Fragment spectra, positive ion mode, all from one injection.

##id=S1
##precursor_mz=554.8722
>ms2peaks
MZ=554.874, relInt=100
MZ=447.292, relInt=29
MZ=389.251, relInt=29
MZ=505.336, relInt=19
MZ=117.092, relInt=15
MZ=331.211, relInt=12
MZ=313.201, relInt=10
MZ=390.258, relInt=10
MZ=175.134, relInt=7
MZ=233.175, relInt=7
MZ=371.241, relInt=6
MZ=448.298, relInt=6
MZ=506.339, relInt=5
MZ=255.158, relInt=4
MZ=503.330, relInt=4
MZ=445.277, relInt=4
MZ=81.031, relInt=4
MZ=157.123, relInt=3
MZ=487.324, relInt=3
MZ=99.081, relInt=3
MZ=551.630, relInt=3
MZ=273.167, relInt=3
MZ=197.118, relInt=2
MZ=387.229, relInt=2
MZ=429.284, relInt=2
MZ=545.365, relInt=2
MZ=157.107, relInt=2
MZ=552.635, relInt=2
Fragments with one fitting formula: 117.092 C6H13O2+, 99.081 C6H11O+. Observed at 8.0 min.

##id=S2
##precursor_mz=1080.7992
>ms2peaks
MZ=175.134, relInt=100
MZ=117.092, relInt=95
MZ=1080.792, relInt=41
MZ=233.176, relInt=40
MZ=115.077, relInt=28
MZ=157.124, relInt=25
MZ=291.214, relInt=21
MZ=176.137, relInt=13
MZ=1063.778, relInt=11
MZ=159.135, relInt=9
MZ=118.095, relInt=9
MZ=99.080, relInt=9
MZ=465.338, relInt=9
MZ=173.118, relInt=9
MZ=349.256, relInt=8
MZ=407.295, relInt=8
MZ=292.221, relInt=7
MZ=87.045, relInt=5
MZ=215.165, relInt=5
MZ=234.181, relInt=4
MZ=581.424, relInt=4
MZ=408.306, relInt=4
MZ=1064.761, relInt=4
Likely formula C54H110O19 ([M+NH4]+, ion C54H114NO19+). Class: Organooxygen compounds. (p = 0.86). Observed at 8.0 min.
Chance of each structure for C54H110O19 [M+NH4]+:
  CC(O)COC(C)COC(C)COC(C)COC(C)COC(C)COC(C)COC(C)COC(C)COC(C)COC(C)COC(C)COC(C)COC(C)COC(C)COC(C)COC(C)COC(C)CO: 0.46
  not listed: 0.54
Peaks:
  1063.778 C54H111O19+ (loss of NH3)
  465.338 C31H45O3+
  407.295 C28H39O2+
  349.256 C25H33O+
  233.176 C12H25O4+
  215.165 C12H23O3+
  175.134 C9H19O3+
  173.118 C9H17O3+
  157.124 C9H17O2+
  117.092 C6H13O2+
  115.077 C6H11O2+
  99.080 C6H11O+
  87.045 C4H7O2+

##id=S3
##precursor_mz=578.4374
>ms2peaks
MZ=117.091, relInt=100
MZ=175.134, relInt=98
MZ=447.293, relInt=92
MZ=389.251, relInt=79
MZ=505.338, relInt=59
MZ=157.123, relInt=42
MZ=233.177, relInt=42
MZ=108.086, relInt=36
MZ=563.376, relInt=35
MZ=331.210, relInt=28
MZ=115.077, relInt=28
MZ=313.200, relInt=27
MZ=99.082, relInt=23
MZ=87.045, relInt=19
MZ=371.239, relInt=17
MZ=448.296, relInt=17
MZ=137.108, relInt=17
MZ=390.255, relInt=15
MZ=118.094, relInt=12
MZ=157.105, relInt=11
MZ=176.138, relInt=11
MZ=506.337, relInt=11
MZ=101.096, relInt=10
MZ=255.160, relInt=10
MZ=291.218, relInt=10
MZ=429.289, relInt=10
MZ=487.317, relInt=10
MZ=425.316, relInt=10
Fragments with one fitting formula: 137.108 C8H13N2+, 99.082 C6H11O+, 87.045 C4H7O2+. Observed at 8.2 min.

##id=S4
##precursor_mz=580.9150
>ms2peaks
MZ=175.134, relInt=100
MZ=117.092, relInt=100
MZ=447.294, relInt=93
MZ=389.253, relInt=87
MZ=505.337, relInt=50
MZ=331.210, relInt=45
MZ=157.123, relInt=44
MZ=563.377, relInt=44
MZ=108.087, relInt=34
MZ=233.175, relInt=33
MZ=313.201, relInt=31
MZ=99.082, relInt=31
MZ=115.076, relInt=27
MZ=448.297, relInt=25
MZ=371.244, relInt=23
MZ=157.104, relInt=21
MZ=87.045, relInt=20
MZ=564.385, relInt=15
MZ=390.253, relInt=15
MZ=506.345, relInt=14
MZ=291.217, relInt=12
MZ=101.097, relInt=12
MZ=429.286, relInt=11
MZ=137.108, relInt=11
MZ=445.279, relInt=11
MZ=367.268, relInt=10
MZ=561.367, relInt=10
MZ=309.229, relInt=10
Fragments with one fitting formula: 137.108 C8H13N2+, 117.092 C6H13O2+, 99.082 C6H11O+, 87.045 C4H7O2+. Observed at 8.2 min.

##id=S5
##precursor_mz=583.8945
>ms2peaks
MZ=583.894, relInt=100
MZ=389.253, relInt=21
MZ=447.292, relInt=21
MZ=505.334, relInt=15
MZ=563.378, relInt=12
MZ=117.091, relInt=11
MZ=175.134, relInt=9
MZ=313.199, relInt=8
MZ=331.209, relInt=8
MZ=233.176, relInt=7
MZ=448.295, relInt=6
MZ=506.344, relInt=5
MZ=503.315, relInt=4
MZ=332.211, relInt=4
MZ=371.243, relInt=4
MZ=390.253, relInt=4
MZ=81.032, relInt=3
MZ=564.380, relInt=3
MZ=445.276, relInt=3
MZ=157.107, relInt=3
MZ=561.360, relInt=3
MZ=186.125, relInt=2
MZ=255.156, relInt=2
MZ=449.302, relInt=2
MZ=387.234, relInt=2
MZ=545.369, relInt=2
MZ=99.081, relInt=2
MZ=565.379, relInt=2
Fragments with one fitting formula: 99.081 C6H11O+. Observed at 8.2 min.

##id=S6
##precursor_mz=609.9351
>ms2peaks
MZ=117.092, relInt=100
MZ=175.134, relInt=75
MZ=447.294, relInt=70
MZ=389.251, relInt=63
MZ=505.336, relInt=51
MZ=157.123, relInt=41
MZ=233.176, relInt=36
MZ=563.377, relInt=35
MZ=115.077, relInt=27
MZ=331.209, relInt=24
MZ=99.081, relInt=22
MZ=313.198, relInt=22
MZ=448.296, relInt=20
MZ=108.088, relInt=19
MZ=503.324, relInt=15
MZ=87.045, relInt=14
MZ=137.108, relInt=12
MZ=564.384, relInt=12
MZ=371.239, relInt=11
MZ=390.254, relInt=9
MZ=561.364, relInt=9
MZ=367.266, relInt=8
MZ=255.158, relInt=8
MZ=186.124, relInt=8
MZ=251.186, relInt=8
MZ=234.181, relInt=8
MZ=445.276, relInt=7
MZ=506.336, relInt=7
Fragments with one fitting formula: 137.108 C8H13N2+, 115.077 C6H11O2+, 99.081 C6H11O+, 87.045 C4H7O2+. Observed at 8.4 min.

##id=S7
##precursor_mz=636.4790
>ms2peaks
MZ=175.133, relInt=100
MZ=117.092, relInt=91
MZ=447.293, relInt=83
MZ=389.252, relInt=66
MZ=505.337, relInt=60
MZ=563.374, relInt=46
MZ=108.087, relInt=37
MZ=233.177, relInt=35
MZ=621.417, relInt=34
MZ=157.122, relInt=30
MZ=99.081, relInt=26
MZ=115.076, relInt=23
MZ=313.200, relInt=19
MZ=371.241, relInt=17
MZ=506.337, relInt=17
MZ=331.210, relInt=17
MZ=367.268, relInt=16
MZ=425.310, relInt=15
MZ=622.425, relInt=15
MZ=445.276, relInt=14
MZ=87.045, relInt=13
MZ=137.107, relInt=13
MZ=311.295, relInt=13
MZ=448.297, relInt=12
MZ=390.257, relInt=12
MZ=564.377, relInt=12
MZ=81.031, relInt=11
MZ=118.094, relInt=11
Fragments with one fitting formula: 117.092 C6H13O2+, 115.076 C6H11O2+, 99.081 C6H11O+, 87.045 C4H7O2+. Observed at 8.6 min.

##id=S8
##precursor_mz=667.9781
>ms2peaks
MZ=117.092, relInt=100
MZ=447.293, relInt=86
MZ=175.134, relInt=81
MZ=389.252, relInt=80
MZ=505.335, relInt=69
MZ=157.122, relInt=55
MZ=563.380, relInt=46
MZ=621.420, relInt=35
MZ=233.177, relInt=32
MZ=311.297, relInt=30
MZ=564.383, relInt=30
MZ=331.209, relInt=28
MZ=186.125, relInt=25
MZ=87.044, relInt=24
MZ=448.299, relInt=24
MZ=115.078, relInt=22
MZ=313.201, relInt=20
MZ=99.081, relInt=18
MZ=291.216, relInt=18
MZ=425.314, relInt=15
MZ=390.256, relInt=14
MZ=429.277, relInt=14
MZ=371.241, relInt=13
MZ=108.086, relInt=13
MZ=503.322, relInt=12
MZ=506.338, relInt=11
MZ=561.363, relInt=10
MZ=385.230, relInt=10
Fragments with one fitting formula: 117.092 C6H13O2+, 99.081 C6H11O+, 87.044 C4H7O2+. Observed at 8.8 min.

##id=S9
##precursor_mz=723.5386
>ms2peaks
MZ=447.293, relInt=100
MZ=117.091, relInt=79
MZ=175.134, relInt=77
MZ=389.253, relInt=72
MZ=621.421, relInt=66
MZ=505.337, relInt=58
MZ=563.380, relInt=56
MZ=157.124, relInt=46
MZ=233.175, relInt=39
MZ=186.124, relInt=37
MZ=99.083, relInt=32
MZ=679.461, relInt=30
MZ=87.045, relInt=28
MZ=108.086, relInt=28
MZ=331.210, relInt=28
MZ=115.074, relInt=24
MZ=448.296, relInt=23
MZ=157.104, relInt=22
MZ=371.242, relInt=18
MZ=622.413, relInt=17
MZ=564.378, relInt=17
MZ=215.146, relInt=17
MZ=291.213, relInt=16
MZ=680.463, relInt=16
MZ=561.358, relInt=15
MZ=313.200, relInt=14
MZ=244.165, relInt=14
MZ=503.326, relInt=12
Fragments with one fitting formula: 157.124 C9H17O2+, 87.045 C4H7O2+. Observed at 9.2 min.

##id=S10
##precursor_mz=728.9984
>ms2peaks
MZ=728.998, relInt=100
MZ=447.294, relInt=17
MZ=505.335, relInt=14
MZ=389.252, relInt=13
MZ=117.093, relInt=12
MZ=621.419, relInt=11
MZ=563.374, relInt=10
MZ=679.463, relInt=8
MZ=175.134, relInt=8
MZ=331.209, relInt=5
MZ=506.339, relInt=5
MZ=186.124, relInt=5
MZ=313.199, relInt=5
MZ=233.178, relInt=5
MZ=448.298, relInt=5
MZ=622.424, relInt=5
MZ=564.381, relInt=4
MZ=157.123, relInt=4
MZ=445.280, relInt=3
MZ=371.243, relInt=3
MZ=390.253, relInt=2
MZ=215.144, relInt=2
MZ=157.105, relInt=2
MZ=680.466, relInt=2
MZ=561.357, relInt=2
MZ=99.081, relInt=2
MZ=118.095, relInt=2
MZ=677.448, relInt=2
Fragments with one fitting formula: 157.123 C9H17O2+, 117.093 C6H13O2+. Observed at 9.3 min.

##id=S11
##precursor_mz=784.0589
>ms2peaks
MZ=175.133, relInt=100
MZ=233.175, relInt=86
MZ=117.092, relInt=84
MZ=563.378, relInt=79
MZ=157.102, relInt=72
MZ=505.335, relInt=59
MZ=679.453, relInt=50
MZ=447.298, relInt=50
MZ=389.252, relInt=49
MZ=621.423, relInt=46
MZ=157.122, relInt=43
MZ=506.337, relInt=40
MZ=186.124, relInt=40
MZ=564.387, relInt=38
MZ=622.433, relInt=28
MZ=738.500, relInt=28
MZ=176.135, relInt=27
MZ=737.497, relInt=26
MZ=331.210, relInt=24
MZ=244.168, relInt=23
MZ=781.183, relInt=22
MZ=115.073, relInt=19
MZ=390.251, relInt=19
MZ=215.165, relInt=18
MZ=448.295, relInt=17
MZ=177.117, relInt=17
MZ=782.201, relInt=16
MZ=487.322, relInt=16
Fragments with one fitting formula: 157.102 C12H13+, 117.092 C6H13O2+. Observed at 9.6 min.

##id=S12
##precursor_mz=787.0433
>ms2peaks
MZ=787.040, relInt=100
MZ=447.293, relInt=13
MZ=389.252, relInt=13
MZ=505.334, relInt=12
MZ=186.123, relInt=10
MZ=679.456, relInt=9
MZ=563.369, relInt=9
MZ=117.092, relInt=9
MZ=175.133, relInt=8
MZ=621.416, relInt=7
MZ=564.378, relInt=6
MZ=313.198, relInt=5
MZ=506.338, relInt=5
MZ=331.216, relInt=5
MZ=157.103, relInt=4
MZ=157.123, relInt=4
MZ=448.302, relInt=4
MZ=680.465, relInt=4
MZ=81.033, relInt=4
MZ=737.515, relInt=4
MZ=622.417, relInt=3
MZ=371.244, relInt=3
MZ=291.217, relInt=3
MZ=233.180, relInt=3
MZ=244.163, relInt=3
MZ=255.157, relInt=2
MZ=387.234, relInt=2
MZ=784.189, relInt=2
Fragments with one fitting formula: 157.123 C9H17O2+, 117.092 C6H13O2+. Observed at 9.7 min.

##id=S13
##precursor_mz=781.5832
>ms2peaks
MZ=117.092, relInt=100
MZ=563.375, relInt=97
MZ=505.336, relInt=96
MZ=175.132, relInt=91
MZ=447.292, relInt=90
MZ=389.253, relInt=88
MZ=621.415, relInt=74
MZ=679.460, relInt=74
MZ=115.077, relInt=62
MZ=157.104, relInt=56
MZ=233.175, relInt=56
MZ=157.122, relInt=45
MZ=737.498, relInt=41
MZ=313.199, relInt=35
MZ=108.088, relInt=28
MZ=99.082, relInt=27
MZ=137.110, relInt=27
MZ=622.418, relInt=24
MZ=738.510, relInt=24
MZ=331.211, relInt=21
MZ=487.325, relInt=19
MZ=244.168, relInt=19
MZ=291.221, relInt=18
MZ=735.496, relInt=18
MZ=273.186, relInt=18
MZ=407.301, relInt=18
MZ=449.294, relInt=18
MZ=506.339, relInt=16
Fragments with one fitting formula: 117.092 C6H13O2+, 115.077 C6H11O2+, 99.082 C6H11O+. Observed at 9.7 min.

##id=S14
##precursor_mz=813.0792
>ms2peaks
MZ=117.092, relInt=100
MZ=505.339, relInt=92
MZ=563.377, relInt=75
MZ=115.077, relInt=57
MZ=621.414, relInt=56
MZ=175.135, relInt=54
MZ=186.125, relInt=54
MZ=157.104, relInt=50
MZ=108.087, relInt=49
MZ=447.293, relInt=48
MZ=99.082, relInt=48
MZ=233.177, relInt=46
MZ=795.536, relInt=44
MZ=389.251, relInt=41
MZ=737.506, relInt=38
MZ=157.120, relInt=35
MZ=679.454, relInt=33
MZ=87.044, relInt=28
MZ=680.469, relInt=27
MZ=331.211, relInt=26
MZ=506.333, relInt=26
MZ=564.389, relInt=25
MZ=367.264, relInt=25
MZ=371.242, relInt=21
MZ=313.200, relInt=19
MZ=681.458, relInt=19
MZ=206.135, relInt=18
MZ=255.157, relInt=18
Fragments with one fitting formula: 117.092 C6H13O2+, 115.077 C6H11O2+, 99.082 C6H11O+, 87.044 C4H7O2+. Observed at 9.9 min.

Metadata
Organism or sample type: Homo sapiens
MS platform: maXis
Preparation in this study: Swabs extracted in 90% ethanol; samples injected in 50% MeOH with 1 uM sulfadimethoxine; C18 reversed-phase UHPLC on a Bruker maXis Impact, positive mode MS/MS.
Material: urine
Treatment: before probiotic supplement
Method: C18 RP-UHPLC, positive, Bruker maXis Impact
Clinical group: pregnant
Study: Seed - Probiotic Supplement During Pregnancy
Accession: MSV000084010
